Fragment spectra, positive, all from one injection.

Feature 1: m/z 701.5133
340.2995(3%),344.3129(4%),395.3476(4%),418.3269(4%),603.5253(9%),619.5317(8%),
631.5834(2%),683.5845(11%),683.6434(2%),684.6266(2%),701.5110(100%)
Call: Tentative composition C41H74KO6+. This ion alone may not settle the call. Observed at 8.5 min.

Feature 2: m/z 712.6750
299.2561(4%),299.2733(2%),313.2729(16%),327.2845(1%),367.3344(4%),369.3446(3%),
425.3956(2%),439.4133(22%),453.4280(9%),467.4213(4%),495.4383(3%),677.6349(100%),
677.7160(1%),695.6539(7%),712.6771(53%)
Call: Precursor loses H2O + NH3 to 677.6349. Candidate ion formulas, none certain: C44H91NO3P+ (70% of fragment height). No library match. Observed at 9.8 min.

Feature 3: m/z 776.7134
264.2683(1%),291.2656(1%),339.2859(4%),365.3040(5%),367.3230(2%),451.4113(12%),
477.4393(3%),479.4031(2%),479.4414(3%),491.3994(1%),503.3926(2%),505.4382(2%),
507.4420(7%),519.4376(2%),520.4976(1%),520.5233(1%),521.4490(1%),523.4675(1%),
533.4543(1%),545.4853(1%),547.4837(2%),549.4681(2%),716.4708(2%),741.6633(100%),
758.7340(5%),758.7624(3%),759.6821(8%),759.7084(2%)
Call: Ion formula C49H94NO5+; adduct and structure open. Observed at 9.7 min.

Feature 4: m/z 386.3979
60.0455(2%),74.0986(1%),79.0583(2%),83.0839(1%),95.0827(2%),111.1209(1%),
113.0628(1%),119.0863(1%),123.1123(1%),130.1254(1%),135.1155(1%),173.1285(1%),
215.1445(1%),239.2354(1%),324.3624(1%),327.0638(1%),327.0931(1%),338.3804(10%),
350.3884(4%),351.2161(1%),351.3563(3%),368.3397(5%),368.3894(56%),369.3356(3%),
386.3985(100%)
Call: Candidate ion formulas, none certain: C24H52NO2+ (25% of fragment height). The first would be C24H51NO2 as [M+H]+. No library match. Observed at 4.6 min.

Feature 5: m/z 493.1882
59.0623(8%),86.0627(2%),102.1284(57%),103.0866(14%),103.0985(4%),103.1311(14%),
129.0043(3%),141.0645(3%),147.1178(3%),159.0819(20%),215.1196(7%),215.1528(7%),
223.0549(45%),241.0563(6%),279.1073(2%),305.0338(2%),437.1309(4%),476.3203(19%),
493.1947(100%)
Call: Small ions: 103.0985 C3H11N4+, 103.0866 C4H11N2O+, 102.1284 C6H16N+. No formula scored well. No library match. Observed at 4.6 min.

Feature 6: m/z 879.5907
59.0644(1%),184.0667(1%),329.2631(1%),339.2764(1%) [C16H40N2O3P+],505.2234(1%) [C26H36NO7P+•],505.2536(1%),
580.5450(1%) [C40H70NO+],599.5043(2%),600.4932(1%),600.5094(6%) [C35H71NO4P+],601.5148(6%) [C34H69N2O6+],602.5117(10%) [C38H68NO4+],
602.5397(2%),606.5225(1%),606.5618(1%) [C42H72NO+],694.5528(1%) [C41H77NO5P+],821.5479(1%),821.5847(1%),
823.4321(1%),861.5253(2%),862.5386(5%),862.5872(1%),879.5889(100%) [precursor]
Call: Tentative composition C48H84N2O10P+. This ion alone may not settle the call. Observed at 5.2 min.

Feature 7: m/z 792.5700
184.0717(4%),185.0766(1%),339.2887(3%),603.5364(100%) [C39H71O4+],609.4853(1%),623.4890(2%),
623.5185(1%),651.5302(4%) [C36H76O7P+],733.5457(2%),733.5833(2%),734.5616(13%),775.5470(9%) [C42H80O10P+ (loss of NH3)],
780.5548(3%),782.5767(2%),783.5821(2%),784.5810(2%),792.5661(48%) [precursor]
Call: Tentative composition C42H83NO10P+. Observed at 6.2 min.

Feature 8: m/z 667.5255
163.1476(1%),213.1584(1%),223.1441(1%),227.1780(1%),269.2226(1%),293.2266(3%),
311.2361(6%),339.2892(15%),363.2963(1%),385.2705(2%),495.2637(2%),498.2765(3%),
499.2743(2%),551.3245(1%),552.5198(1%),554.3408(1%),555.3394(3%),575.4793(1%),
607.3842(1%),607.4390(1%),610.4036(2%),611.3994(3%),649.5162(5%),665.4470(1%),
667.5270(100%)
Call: Precursor loses H2O to 649.5162. Candidate ion formulas, none certain: C38H71N2O7+ (56% of fragment height). The first would be C38H70N2O7 as [M+H]+. If C38H71N2O7+: fragments: 649.5162 C38H69N2O6+, 575.4793 C35H63N2O4+, 385.2705 C20H37N2O5+, 339.2892 C21H39O3+, 311.2361 C22H31O+, 293.2266 C22H29+, 227.1780 C17H23+, 213.1584 C11H21N2O2+. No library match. Observed at 7.6 min.

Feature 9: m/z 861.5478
184.0737(6%),339.3005(1%),341.3174(1%),369.1849(2%),457.1931(2%),505.2029(7%) [C19H38O13P+],
519.4938(3%),537.4966(1%),601.5187(84%) [C39H69O4+],603.5146(2%),625.5040(2%),675.5146(1%),
676.5351(22%),730.5366(25%),731.5319(1%),779.5611(2%),788.4135(3%),801.4485(2%),
801.5419(1%),802.5093(1%),802.6013(2%),803.5993(12%),804.5938(2%),843.4420(2%),
844.4811(28%),844.5404(3%),844.6398(3%),861.5436(100%) [precursor]
Call: Likely formula C45H81O13P ([M+H]+, ion C45H82O13P+). Observed at 5.6 min.

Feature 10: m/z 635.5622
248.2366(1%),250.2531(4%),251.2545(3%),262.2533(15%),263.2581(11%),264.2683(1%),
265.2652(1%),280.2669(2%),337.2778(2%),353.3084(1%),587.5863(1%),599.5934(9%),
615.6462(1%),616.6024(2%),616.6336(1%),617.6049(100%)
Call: Tentative composition C40H75O5+. This ion alone may not settle the call. Some main peaks are unassigned, so the spectrum may be mixed. Observed at 8.4 min.

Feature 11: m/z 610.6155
238.2539(3%) [C16H32N+],252.2673(2%),256.2653(5%),270.2784(4%) [C17H36NO+],274.2750(1%),288.2911(2%),
298.3031(1%),311.2586(5%) [C19H35O3+],313.2672(2%),339.2914(7%),340.3510(1%),354.3735(4%) [C23H48NO+],
574.5836(2%),574.6198(1%),575.4987(12%),592.5994(73%) [C39H78NO2+ (loss of H2O)],593.5187(3%),593.5482(2%),
593.5923(1%),610.6129(100%) [precursor]
Call: Tentatively the lipid Cer 39:0;O2 (C39H79NO3, [M+H]+). Observed at 8.4 min.

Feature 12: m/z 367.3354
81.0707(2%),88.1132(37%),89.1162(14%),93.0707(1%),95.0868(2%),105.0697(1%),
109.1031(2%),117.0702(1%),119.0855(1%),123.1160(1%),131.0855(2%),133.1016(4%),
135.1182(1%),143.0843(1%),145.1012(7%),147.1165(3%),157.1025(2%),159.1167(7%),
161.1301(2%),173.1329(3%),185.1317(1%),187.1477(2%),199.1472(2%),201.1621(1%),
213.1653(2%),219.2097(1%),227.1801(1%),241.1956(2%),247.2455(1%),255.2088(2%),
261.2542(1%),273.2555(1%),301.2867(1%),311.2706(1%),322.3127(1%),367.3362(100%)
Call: Small ions: 173.1329 C13H17+, 159.1167 C12H15+, 147.1165 C11H15+, 145.1012 C11H13+, 133.1016 C10H13+, 131.0855 C10H11+. No formula scored well. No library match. Observed at 9.8 min.

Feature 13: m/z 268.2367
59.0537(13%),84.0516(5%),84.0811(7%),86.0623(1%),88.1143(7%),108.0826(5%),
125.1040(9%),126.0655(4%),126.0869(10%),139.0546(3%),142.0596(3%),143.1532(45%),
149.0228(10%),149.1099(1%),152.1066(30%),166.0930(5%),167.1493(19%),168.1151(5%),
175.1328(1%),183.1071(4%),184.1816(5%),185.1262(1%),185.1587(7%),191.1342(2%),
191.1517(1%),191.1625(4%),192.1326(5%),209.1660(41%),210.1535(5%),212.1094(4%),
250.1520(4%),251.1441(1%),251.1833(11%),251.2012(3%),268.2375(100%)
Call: Small ions: 143.1532 C8H19N2+, 126.0655 C5H8N3O+, 84.0811 C5H10N+. No formula scored well. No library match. Observed at 8.8 min.

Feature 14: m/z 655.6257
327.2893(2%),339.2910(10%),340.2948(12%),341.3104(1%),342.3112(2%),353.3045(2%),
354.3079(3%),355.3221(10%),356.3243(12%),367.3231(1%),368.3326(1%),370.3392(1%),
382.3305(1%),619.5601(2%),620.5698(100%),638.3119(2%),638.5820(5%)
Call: Candidate ion formulas, none certain: C41H83O5+ (50% of fragment height). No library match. Observed at 8.7 min.

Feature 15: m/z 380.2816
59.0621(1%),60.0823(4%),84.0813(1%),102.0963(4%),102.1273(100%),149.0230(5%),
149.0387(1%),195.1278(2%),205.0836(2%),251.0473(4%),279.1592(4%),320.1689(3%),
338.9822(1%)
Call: Small ions: 102.1273 C6H16N+. Candidate ion formulas, none certain: C22H38NO4+ (56% of fragment height). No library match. Observed at 5.0 min.

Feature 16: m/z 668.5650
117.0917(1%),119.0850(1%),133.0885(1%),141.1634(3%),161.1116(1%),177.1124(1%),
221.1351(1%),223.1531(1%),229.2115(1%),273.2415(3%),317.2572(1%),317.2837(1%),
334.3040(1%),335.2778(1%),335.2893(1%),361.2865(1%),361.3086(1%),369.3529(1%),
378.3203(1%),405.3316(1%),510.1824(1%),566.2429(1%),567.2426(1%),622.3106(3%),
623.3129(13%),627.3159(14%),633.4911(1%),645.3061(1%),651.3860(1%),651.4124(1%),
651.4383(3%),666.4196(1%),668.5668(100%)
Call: Small ions: 141.1634 C10H21+, 119.0850 C9H11+. No formula scored well. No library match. Observed at 4.9 min.

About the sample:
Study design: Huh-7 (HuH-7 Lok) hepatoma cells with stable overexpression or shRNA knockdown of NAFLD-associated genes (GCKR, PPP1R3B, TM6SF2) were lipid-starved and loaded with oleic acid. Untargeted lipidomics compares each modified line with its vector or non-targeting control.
Run type: pooled QC
Method: positive mode QTOF lipidomics
Data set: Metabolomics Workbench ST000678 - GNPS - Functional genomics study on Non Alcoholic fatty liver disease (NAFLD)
Tags: Metabolomics Workbench, ST000678, MS analysis
